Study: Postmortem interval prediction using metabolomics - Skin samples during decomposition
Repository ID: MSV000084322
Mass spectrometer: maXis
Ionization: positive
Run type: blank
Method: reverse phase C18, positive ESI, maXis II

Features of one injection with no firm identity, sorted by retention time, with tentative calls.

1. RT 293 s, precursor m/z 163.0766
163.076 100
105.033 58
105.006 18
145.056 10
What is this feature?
Ion formula C10H11O2+; adduct and structure open. A better scan would help confirm this. Estimated probability 0.96.
Fragment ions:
  163.076 = C10H11O2+ precursor
  105.033 = C7H5O+ loss of C3H6O
Ranked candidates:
  Benzoylacetone, CC(=O)CC(=O)c1ccccc1 as [M+H]+, p=27%
  Allyl benzoate, C=CCOC(=O)c1ccccc1 as [M+H]+, p=18%
  3-hydroxypropyl benzoate, O=C(OCCCO)c1ccccc1 as [M+H-H2O]+, p=5%
  not listed, p=50%

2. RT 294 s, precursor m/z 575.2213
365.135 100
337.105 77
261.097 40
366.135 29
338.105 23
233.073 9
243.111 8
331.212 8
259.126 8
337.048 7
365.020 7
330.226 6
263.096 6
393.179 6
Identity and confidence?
Likely formula C31H36O9 ([M+Na]+, ion C31H36NaO9+). A better scan would help confirm this. Estimated probability 0.73.
Fragment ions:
  393.179 = C26H26NaO2+

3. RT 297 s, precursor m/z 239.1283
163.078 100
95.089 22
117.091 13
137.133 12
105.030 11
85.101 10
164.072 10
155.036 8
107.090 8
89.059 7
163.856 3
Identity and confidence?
Ion formula C13H19O4+; adduct and structure open. A better scan would help confirm this. Much of the strong signal is not assigned to this ion.

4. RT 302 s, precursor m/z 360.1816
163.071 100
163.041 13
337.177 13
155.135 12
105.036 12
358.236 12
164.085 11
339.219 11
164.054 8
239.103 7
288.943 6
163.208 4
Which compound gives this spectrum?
Tentative composition C20H26NO5+. Much of the strong signal is not assigned to this ion.

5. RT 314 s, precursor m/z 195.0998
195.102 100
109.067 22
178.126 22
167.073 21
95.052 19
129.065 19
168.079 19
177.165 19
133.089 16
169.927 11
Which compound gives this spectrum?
Tentative composition C11H15O3+. A better scan would help confirm this. Much of the strong signal is not assigned to this ion.

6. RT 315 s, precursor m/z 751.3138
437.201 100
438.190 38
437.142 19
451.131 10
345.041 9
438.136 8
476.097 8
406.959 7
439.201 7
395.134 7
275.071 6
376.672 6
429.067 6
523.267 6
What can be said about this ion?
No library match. Formula candidates: C37H51O16+ (81% of fragment height).

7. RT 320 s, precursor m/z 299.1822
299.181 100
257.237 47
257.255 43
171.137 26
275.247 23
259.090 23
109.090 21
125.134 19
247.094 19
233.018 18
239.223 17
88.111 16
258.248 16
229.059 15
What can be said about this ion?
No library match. Formula: undetermined. Fragments with one fitting formula: 125.134 C9H17+, 88.111 C5H14N+.

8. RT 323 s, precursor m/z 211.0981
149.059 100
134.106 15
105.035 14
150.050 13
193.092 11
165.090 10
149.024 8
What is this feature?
Likely formula C11H14O4 ([M+H]+, ion C11H15O4+). Estimated probability 0.81.
Fragment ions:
  165.090 = C10H13O2+ loss of CH2O2
  149.059 = C9H9O2+ loss of C2H6O2
  149.024 = C8H5O3+ loss of C3H10O
  105.035 = C7H5O+
Ranked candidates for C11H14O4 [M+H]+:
  2-(2-Hydroxyethoxy)ethyl benzoate, O=C(OCCOCCO)c1ccccc1, p=23%
  not listed, p=77%

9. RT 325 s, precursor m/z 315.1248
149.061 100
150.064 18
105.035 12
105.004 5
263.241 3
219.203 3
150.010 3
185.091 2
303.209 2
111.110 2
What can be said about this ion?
[M+H]+ of C18H18O5, probably Diethylene glycol dibenzoate, O=C(OCCOCCOC(=O)c1ccccc1)c1ccccc1. Estimated probability 0.88.
Fragment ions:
  149.061 = C9H9O2+ (*CCOC(=O)c1ccccc1)
Ranked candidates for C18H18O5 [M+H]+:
  Diethylene glycol dibenzoate, O=C(OCCOCCOC(=O)c1ccccc1)c1ccccc1, p=88%
  not listed, p=12%

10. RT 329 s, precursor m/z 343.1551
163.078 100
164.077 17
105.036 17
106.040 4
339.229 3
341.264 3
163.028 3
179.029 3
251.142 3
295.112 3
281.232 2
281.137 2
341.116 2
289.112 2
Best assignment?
Ion formula C20H23O5+; adduct and structure open. A better scan would help confirm this. Much of the strong signal is not assigned to this ion.

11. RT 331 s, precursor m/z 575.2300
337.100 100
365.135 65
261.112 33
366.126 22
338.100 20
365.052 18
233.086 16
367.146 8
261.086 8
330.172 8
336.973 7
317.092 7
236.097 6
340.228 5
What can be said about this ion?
Tentative composition C31H36NaO9+. A better scan would help confirm this. Estimated probability 0.68.

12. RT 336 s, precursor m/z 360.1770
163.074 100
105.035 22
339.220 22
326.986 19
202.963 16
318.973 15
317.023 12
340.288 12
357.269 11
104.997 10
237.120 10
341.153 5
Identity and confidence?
Tentative composition C20H26NO5+. A better scan would help confirm this. Estimated probability 0.87.
Fragment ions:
  163.074 = C10H11O2+
  105.035 = C7H5O+

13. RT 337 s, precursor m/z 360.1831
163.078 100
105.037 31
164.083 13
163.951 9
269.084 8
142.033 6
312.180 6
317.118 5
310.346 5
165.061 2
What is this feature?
Tentative composition C20H26NO5+. A better scan would help confirm this. Much of the strong signal is not assigned to this ion.

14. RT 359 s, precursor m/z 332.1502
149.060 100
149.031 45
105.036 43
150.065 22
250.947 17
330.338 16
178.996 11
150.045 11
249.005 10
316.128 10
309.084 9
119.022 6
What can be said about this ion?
Ion formula C18H22NO5+; adduct and structure open. A better scan would help confirm this. Estimated probability 0.96.
Fragment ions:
  149.060 = C9H9O2+
Ranked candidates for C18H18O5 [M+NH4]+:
  Diethylene glycol dibenzoate, O=C(OCCOCCOC(=O)c1ccccc1)c1ccccc1, p=30%
  not listed, p=70%

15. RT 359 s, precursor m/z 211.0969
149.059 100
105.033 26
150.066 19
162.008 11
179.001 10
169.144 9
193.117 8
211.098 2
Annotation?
[M+H]+ of C11H14O4, probably 2-(2-Hydroxyethoxy)ethyl benzoate, O=C(OCCOCCO)c1ccccc1. Estimated probability 0.74.
Fragment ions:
  211.098 = C11H15O4+ precursor
  149.059 = C9H9O2+ (*CCOC(=O)c1ccccc1)
  105.033 = C7H5O+ benzoyl
Ranked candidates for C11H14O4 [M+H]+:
  2-(2-Hydroxyethoxy)ethyl benzoate, O=C(OCCOCCO)c1ccccc1, p=74%
  not listed, p=26%

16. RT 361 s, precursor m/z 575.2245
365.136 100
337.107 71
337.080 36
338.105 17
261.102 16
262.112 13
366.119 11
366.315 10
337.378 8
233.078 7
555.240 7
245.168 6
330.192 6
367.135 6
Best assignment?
Likely formula C31H36O9 ([M+Na]+, ion C31H36NaO9+). A better scan would help confirm this. Estimated probability 0.71.
Fragment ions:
  233.078 = C11H14NaO4+

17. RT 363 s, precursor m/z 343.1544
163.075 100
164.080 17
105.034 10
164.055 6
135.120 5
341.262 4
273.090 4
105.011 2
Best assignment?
[M+H]+ of C20H22O5; best candidate, uncertain: Di(propylene glycol) dibenzoate, CC(COCC(C)OC(=O)c1ccccc1)OC(=O)c1ccccc1. Estimated probability 0.60.
Fragment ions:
  163.075 = C10H11O2+
  105.034 = C7H5O+
Ranked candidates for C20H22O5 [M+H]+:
  Di(propylene glycol) dibenzoate, CC(COCC(C)OC(=O)c1ccccc1)OC(=O)c1ccccc1, p=60%
  2-(2-benzoyloxypropoxy)propyl benzoate, CC(COC(=O)c1ccccc1)OCC(C)OC(=O)c1ccccc1, p=11%
  3-(3-benzoyloxypropoxy)propyl benzoate, O=C(OCCCOCCCOC(=O)c1ccccc1)c1ccccc1, p=10%
  2-(1-benzoyloxypropan-2-yloxy)propyl benzoate, CC(COC(=O)c1ccccc1)OC(C)COC(=O)c1ccccc1, p=9%
  not listed, p=10%

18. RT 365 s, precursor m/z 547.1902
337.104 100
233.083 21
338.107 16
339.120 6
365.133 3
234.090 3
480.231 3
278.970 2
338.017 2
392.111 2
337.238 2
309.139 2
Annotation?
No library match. Formula candidates: C26H31N2O11+ (90% of fragment height).

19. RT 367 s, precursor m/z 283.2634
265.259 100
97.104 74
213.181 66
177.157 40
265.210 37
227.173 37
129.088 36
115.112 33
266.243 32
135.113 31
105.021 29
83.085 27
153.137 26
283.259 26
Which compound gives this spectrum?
Tentative composition C18H35O2+. Much of the strong signal is not assigned to this ion.

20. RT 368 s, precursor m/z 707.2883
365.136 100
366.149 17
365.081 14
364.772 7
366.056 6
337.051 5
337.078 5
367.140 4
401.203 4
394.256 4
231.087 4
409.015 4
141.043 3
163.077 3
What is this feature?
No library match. Formula: undetermined.

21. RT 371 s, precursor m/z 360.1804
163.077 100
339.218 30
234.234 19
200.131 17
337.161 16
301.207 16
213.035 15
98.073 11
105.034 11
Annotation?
Ion formula C20H26NO5+; adduct and structure open. A better scan would help confirm this. Much of the strong signal is not assigned to this ion.

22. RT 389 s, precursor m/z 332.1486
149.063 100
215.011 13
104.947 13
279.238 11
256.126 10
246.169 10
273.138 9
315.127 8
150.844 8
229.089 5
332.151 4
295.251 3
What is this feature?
Tentative composition C18H22NO5+. A better scan would help confirm this. Much of the strong signal is not assigned to this ion.

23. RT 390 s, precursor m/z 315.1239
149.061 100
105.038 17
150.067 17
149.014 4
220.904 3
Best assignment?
[M+H]+ of C18H18O5, probably Diethylene glycol dibenzoate, O=C(OCCOCCOC(=O)c1ccccc1)c1ccccc1. Estimated probability 0.84.
Fragment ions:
  149.061 = C9H9O2+ (*CCOC(=O)c1ccccc1)
Ranked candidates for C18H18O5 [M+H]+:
  Diethylene glycol dibenzoate, O=C(OCCOCCOC(=O)c1ccccc1)c1ccccc1, p=84%
  not listed, p=16%

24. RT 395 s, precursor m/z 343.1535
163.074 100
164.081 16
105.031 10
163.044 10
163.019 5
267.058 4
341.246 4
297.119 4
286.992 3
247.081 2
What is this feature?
Likely Di(propylene glycol) dibenzoate, CC(COCC(C)OC(=O)c1ccccc1)OC(=O)c1ccccc1 or a close isomer (C20H22O5, [M+H]+). A better scan would help confirm this. Estimated probability 0.79.
Fragment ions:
  163.074 = C10H11O2+
Ranked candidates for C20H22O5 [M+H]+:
  Di(propylene glycol) dibenzoate, CC(COCC(C)OC(=O)c1ccccc1)OC(=O)c1ccccc1, p=39%
  2-(2-benzoyloxypropoxy)propyl benzoate, CC(COC(=O)c1ccccc1)OCC(C)OC(=O)c1ccccc1, p=9%
  3-(3-benzoyloxypropoxy)propyl benzoate, O=C(OCCCOCCCOC(=O)c1ccccc1)c1ccccc1, p=8%
  2-(1-benzoyloxypropan-2-yloxy)propyl benzoate, CC(COC(=O)c1ccccc1)OC(C)COC(=O)c1ccccc1, p=7%
  not listed, p=37%

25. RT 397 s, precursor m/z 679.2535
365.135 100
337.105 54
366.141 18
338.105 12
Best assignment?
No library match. Formula candidates: C31H44NaO15+ (97% of fragment height).

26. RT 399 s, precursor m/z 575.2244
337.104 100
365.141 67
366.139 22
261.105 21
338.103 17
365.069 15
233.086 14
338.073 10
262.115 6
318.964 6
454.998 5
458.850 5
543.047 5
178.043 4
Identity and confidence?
Likely formula C31H36O9 ([M+Na]+, ion C31H36NaO9+). Estimated probability 0.76.
Fragment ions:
  365.141 = C22H21O5+
  365.069 = C20H13O7+

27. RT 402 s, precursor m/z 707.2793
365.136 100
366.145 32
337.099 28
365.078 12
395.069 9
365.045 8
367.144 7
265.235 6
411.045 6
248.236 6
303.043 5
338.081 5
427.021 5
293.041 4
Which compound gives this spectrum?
Tentative composition C40H44NaO10+. This ion alone may not settle the call. Estimated probability 0.59.
Fragment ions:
  411.045 = C22H12NaO7+

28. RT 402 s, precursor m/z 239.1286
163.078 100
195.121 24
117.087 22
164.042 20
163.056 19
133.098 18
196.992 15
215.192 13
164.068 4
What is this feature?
Ion formula C13H19O4+; adduct and structure open. A better scan would help confirm this. Much of the strong signal is not assigned to this ion.

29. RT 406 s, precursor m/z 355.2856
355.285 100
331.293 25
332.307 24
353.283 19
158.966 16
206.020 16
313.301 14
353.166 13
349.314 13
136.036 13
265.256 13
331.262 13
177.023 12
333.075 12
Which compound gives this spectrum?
Tentative composition C21H39O4+. A better scan would help confirm this. Much of the strong signal is not assigned to this ion.
